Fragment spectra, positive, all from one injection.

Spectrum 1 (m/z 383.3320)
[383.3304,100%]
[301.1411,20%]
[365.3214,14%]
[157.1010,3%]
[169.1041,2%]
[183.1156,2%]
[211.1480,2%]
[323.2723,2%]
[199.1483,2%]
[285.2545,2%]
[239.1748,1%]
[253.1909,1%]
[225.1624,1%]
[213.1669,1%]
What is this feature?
Tentative composition C27H43O+. This spectrum alone may not be enough to confirm it. Elutes at 5.2 min.
Possible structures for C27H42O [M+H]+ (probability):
- 3,5-cholestadien-7-one, CC(C)CCCC(C)C1CCC2C3C(=O)C=C4C=CCCC4(C)C3CCC12C, p=20%
- CC(C)CCCC(C)C1CCC2C3=CC=C4CC(=O)CCC4(C)C3CCC21C, p=6%
- CC(C)CCCC(C)C1CCC2C3C(C=O)=C4C=CCCC4(C)C3CCC12C, p=4%
- CC1=C(C#CC2=CCCC3(C)C2CCC3C(C)CCCC(C)C)CC(O)CC1, p=4%
- not listed, p=66%
Peak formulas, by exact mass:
- 383.3304 precursor
- 365.3214 C27H41+ (H2O lost)
- 323.2723 C24H35+ (C3H8O lost)
- 225.1624 C17H21+
- 211.1480 C16H19+
- 199.1483 C15H19+
- 183.1156 C14H15+
- 157.1010 C12H13+

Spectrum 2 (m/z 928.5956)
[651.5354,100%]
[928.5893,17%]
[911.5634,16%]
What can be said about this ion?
A weak lead: PI 40:6, C49H83O13P, [M+NH4]+. Elutes at 5.6 min.
Peak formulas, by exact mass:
- 928.5893 precursor
- 911.5634 C49H84O13P+ (NH3 lost)

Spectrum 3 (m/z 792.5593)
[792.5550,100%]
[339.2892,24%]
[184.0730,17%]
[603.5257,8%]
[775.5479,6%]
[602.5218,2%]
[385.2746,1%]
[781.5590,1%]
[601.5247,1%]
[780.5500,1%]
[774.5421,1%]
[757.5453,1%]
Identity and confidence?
Tentative composition C45H79NO8P+. This scan alone may not settle the call. Elutes at 5.6 min.
Peak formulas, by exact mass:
- 792.5550 precursor
- 775.5479 C45H78NO7P+•
- 385.2746 C25H37O3+
- 339.2892 C21H39O3+
- 184.0730 C5H15NO4P+

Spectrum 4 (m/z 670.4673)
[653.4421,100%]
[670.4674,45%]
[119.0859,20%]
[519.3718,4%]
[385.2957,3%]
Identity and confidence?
C40H64NO7+; most likely C40H60O7 as [M+NH4]+. No structure assigned. Elutes at 5.4 min.
Possible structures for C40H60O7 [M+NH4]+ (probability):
- CCCCCCCCCCCCCCCCCC(=O)OCC(O)C1OC(c2ccc(C)cc2)OC2COC(c3ccc(C)cc3)OC21, p=30%
- CCCCCCCCCCCCCCCCCC(=O)OCC(O)C1OC(c2ccc(C)c(C)c2)OC2COC(c3ccccc3)OC21 (in silico), p=3%
- CCCCCCCCCCCCCCCC(=O)OCC(O)C1OC(c2ccc(CC)cc2)OC2COC(c3ccc(CC)cc3)OC21 (in silico), p=3%
- not listed, p=64%
Peak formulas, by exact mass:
- 670.4674 precursor
- 653.4421 C40H61O7+ (NH3 lost)
- 119.0859 C9H11+

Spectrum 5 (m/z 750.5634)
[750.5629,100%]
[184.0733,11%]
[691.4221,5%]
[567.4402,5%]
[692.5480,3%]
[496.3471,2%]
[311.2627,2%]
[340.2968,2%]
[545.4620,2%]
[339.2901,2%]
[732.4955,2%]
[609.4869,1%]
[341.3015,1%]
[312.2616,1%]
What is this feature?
Likely the lipid PS O-34:0 (C40H80NO9P, [M+H]+). This scan alone may not settle the call. Elutes at 5.0 min.
Peak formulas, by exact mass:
- 750.5629 precursor
- 609.4869 C33H70O7P+
- 567.4402 C30H64O7P+
- 339.2901 C21H39O3+
- 184.0733 C5H15NO4P+

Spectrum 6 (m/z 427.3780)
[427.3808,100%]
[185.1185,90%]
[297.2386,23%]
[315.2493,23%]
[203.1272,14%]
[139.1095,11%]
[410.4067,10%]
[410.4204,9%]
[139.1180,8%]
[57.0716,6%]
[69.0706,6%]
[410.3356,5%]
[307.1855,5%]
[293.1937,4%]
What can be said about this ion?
Ion formula C26H51O4+; adduct and structure open. This scan alone may not settle the call. Elutes at 5.6 min.

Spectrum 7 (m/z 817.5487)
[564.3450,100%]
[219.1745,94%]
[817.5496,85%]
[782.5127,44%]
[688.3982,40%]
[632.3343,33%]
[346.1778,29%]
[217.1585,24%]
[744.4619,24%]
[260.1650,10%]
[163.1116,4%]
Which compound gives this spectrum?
C48H73N4O7+; most likely C48H69N3O7 as [M+NH4]+. No structure assigned. Class: Benzene and substituted derivatives. Elutes at 5.3 min.
Possible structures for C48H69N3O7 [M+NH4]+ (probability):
- CC(C)(C)c1cc(Cn2c(=O)n(Cc3cc(C(C)(C)C)c(O)c(C(C)(C)C)c3)c(=O)n(C(O)c3cc(C(C)(C)C)c(O)c(C(C)(C)C)c3)c2=O)cc(C(C)(C)C)c1O (in silico), p=12%
- CC(C)(C)c1cc(Cn2c(=O)n(Cc3cc(C(C)(C)C)c(O)c(C(C)(C)C)c3)c(=O)n(Cc3cc(C(C)(C)C)c(O)c(C(C)(C)CO)c3)c2=O)cc(C(C)(C)C)c1O (in silico), p=4%
- not listed, p=84%
Peak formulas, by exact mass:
- 817.5496 precursor
- 782.5127 C48H68N3O6+ (H2O + NH3 lost)
- 744.4619 C44H62N3O7+ (C4H11N lost)
- 688.3982 C40H54N3O7+
- 632.3343 C36H46N3O7+
- 564.3450 C33H46N3O5+
- 260.1650 C16H22NO2+
- 219.1745 C15H23O+
- 217.1585 C15H21O+

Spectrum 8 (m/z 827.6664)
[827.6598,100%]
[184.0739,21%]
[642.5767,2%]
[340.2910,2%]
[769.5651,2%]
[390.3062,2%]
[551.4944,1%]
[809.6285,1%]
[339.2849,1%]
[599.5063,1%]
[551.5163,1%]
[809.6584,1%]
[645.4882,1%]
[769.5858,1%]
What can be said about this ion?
Tentative composition C47H92N2O7P+. Elutes at 5.6 min.
Peak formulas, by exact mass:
- 827.6598 precursor
- 551.5163 C34H67N2O3+
- 184.0739 C5H15NO4P+

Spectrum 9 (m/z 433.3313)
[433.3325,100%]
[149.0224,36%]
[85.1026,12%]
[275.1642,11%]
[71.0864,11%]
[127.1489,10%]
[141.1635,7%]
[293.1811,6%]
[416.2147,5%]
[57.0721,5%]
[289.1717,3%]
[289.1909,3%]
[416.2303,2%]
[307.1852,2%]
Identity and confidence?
C27H45O4+; most likely C27H44O4 as [M+H]+. No structure assigned. Class: Benzene and substituted derivatives. This scan alone may not settle the call. Elutes at 5.0 min.
Possible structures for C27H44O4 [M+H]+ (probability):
- 2-O-decyl 1-O-nonyl benzene-1,2-dicarboxylate, CCCCCCCCCCOC(=O)c1ccccc1C(=O)OCCCCCCCCC, p=13%
- not listed, p=87%
Peak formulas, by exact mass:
- 433.3325 precursor
- 275.1642 C17H23O3+
- 149.0224 C8H5O3+
- 141.1635 C10H21+
- 127.1489 C9H19+
- 71.0864 C5H11+

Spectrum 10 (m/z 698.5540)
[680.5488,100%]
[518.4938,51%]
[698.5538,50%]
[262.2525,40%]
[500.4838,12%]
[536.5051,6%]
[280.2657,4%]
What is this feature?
A weak lead: HexCer 34:2;O2, C40H75NO8, [M+H]+. Elutes at 5.6 min.
Peak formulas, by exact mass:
- 698.5538 precursor
- 680.5488 C40H74NO7+ (H2O lost)
- 536.5051 C34H66NO3+
- 518.4938 C34H64NO2+
- 500.4838 C34H62NO+
- 262.2525 C18H32N+

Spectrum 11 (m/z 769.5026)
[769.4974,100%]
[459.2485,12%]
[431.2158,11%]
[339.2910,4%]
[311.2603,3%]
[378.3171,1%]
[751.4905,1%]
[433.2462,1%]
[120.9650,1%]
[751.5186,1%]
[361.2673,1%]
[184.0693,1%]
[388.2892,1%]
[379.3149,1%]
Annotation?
Tentative composition C40H75NaO10P+. Class: Glycerophospholipids. Elutes at 5.1 min.
Peak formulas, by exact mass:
- 769.4974 precursor
- 751.4905 C40H73NaO9P+ (H2O lost)
- 433.2462 C23H39NaO4P+
- 431.2158 C19H37NaO7P+
- 339.2910 C21H39O3+

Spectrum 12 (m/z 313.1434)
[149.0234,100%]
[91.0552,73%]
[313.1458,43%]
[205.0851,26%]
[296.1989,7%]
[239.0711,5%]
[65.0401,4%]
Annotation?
[M+H]+ of C19H20O4; probably Benzyl butyl phthalate, CCCCOC(=O)c1ccccc1C(=O)OCc1ccccc1 or a near isomer. Class: Benzene and substituted derivatives. Elutes at 5.1 min.
Possible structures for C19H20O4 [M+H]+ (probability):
- Benzyl butyl phthalate, CCCCOC(=O)c1ccccc1C(=O)OCc1ccccc1, p=45%
- not listed, p=55%
Peak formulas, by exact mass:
- 313.1458 precursor
- 239.0711 C15H11O3+ (C4H10O lost)
- 205.0851 C12H13O3+
- 149.0234 C8H5O3+
- 91.0552 C7H7+

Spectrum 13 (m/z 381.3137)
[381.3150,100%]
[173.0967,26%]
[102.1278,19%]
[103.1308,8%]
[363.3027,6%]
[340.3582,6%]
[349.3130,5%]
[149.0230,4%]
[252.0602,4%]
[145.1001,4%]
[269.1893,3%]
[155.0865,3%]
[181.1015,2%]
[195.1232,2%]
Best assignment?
Losses from the precursor: H2O to 363.3027. Small ions: 102.1278 C6H16N+. Elutes at 5.0 min.

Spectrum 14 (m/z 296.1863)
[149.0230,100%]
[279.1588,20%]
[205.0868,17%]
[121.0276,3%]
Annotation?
[M+NH4]+ of C16H22O4; probably Dibutyl phthalate, CCCCOC(=O)c1ccccc1C(=O)OCCCC or a near isomer. Class: Benzene and substituted derivatives. Elutes at 5.1 min.
Possible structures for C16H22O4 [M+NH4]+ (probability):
- Dibutyl phthalate, CCCCOC(=O)c1ccccc1C(=O)OCCCC, p=45%
- Diisobutyl phthalate, CC(C)COC(=O)c1ccccc1C(=O)OCC(C)C, p=3%
- not listed, p=52%
Peak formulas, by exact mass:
- 279.1588 C16H23O4+ (NH3 lost)
- 149.0230 C8H5O3+

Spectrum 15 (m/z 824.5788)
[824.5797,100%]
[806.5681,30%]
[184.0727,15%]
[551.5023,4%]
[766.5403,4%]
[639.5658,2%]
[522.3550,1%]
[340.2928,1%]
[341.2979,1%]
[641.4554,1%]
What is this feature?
Tentative composition C46H83NO9P+. Elutes at 5.2 min.
Peak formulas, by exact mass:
- 824.5797 precursor
- 806.5681 C46H81NO8P+ (H2O lost)
- 766.5403 C43H77NO8P+ (C3H6O lost)
- 551.5023 C35H67O4+
- 184.0727 C5H15NO4P+

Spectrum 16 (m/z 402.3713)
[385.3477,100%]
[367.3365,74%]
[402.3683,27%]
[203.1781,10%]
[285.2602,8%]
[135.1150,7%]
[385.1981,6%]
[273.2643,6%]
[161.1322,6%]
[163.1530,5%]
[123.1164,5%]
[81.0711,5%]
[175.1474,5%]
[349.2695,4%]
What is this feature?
Tentative composition C27H48NO+. Class: Steroids and steroid derivatives. Elutes at 5.2 min.
Peak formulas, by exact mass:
- 402.3683 precursor
- 385.3477 C27H45O+ (NH3 lost)
- 367.3365 C27H43+ (H2O + NH3 lost)
- 203.1781 C15H23+
- 175.1474 C13H19+
- 161.1322 C12H17+
- 123.1164 C9H15+

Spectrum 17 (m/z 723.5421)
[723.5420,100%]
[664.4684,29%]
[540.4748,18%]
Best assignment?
A weak lead: SM 34:2;O2, C39H77N2O6P, [M+Na]+. Elutes at 5.2 min.
Peak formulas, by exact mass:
- 723.5420 precursor
- 664.4684 C36H68NNaO6P+ (C3H9N lost)

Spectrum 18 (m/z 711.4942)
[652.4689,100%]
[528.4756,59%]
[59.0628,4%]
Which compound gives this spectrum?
Tentative composition C42H67N2O7+. Another ion of the same compound would help confirm this. Elutes at 5.4 min.
Peak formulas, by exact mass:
- 652.4689 C41H64O6+•
- 528.4756 C35H62NO2+

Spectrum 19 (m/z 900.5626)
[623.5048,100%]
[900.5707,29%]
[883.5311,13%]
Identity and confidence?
C47H83NO13P+; most likely C47H79O13P as [M+NH4]+. No structure assigned. Class: Glycerophospholipids. Elutes at 5.3 min.
Peak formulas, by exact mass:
- 883.5311 C47H80O13P+ (NH3 lost)

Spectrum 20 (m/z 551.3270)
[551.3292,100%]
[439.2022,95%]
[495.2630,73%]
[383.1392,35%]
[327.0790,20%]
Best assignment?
[M+H]+ of C34H47O4P; best candidate, uncertain: bis(2,4-ditert-butylphenyl) phenyl phosphate, CC(C)(C)c1ccc(OP(=O)(Oc2ccccc2)Oc2ccc(C(C)(C)C)cc2C(C)(C)C)c(C(C)(C)C)c1. Class: Organic phosphoric acids and derivatives. Elutes at 5.6 min.
Possible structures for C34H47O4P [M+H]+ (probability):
- bis(2,4-ditert-butylphenyl) phenyl phosphate, CC(C)(C)c1ccc(OP(=O)(Oc2ccccc2)Oc2ccc(C(C)(C)C)cc2C(C)(C)C)c(C(C)(C)C)c1, p=55%
- not listed, p=45%
Peak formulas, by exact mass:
- 551.3292 precursor
- 495.2630 C30H40O4P+ (C4H8 lost)
- 439.2022 C26H32O4P+
- 383.1392 C22H24O4P+
- 327.0790 C18H16O4P+

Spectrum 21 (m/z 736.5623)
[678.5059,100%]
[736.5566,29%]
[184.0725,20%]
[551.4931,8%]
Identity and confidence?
Tentative composition C44H71N7NaO+. This scan alone may not settle the call. Elutes at 5.2 min.
Peak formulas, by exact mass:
- 736.5566 precursor
- 678.5059 C42H65N5NaO+ (C2H6N2 lost)
- 184.0725 C10H11NNaO+

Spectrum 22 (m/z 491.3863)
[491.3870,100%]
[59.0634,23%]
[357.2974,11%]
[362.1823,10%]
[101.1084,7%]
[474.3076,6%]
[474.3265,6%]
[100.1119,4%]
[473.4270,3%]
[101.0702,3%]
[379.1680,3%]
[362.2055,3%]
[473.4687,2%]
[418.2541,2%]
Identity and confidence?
Small ions: 101.0702 C4H9N2O+, 100.1119 C6H14N+. Elutes at 5.1 min.

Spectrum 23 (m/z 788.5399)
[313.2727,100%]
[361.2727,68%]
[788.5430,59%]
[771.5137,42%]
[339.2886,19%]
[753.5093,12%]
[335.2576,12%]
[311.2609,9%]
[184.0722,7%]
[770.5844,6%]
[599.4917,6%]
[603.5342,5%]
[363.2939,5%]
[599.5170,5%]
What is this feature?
Tentative composition C42H79NO10P+. Elutes at 5.1 min.
Peak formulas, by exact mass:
- 788.5430 precursor
- 771.5137 C42H76O10P+ (NH3 lost)
- 753.5093 C42H74O9P+ (H2O + NH3 lost)
- 603.5342 C39H71O4+
- 599.5170 C36H72O4P+
- 361.2727 C23H37O3+
- 339.2886 C21H39O3+
- 335.2576 C21H35O3+
- 313.2727 C19H37O3+
- 184.0722 C5H15NO4P+

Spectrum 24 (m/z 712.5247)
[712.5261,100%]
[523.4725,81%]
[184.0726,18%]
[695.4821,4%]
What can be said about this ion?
Formula candidates: C38H76NNaO7P+ (91% of fragment height). Elutes at 5.2 min.

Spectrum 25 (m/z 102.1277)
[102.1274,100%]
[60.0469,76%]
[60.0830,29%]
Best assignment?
Tentative composition C6H16N+. Elutes at 5.0 min.

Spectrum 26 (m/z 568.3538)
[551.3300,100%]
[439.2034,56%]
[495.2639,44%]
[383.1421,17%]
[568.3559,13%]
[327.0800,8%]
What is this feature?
C34H51NO4P+; most likely C34H47O4P as [M+NH4]+. No structure assigned. Elutes at 5.6 min.
Possible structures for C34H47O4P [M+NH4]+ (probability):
- bis(2,4-ditert-butylphenyl) phenyl phosphate, CC(C)(C)c1ccc(OP(=O)(Oc2ccccc2)Oc2ccc(C(C)(C)C)cc2C(C)(C)C)c(C(C)(C)C)c1, p=22%
- CC(C)(C)c1ccc(OP(=O)(Oc2ccc(C(C)(C)C)cc2)Oc2ccc(C(C)(C)C)cc2C(C)(C)C)cc1 (in silico), p=12%
- not listed, p=66%
Peak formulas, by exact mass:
- 568.3559 precursor
- 551.3300 C34H48O4P+ (NH3 lost)
- 495.2639 C30H40O4P+ (C4H11N lost)
- 439.2034 C26H32O4P+
- 383.1421 C22H24O4P+
- 327.0800 C18H16O4P+

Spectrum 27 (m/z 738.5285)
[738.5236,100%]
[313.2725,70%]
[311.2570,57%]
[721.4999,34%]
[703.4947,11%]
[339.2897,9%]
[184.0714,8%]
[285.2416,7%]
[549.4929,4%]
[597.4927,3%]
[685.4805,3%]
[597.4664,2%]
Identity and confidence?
Tentative composition C38H77NO10P+. Elutes at 5.0 min.
Peak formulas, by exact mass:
- 738.5236 precursor
- 721.4999 C38H74O10P+ (NH3 lost)
- 703.4947 C38H72O9P+ (H2O + NH3 lost)
- 339.2897 C21H39O3+
- 313.2725 C19H37O3+
- 311.2570 C19H35O3+
- 285.2416 C17H33O3+

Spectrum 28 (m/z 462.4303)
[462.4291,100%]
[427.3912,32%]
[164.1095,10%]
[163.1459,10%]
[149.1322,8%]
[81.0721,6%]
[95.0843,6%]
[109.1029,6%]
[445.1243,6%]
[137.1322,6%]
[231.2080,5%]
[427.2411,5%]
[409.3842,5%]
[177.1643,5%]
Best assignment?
Tentative composition C30H56NO2+. Elutes at 5.2 min.

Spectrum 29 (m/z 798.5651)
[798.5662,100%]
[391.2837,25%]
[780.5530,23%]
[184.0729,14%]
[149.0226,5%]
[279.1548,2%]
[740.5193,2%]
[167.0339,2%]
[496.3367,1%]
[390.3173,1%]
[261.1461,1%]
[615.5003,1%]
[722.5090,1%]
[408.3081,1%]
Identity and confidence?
C44H81NO9P+; most likely C44H80NO9P as [M+H]+. No structure assigned. Class: Glycerophospholipids. Elutes at 5.1 min.
Peak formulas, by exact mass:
- 798.5662 precursor
- 780.5530 C44H79NO8P+ (H2O lost)
- 740.5193 C41H75NO8P+ (C3H6O lost)
- 496.3367 C24H51NO7P+
- 391.2837 C24H39O4+
- 390.3173 C28H40N+
- 184.0729 C5H15NO4P+
- 167.0339 C8H7O4+
- 149.0226 C8H5O3+

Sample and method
Run type: pooled QC
Method: QTOF positive mode
Title: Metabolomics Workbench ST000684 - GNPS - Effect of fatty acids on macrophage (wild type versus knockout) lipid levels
